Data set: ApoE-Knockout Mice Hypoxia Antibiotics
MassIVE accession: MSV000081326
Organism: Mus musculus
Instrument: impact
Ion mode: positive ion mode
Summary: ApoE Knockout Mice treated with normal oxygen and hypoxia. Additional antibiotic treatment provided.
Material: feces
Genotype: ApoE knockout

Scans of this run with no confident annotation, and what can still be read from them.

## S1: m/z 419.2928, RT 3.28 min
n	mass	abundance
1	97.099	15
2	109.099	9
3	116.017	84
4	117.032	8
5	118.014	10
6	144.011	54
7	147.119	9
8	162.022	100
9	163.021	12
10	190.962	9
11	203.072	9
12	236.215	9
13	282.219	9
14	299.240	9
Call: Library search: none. Ranked ion formulas (unconfirmed): C21H43N2O4S+, score 0.12.

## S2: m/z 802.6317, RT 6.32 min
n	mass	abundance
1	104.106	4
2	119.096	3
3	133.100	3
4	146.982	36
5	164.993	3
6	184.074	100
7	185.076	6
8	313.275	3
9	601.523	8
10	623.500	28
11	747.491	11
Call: Likely the lipid PC 37:1 (C45H88NO8P, [M+H]+). Confidence 0.87.
Peaks: 104.106: C5H14NO+; 184.074: C5H15NO4P+; 623.500: C34H72O7P+

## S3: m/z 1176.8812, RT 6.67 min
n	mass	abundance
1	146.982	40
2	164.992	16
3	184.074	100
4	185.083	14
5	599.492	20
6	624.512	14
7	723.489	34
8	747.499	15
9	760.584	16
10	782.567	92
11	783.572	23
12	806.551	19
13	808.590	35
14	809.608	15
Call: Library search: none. No formula scored well.
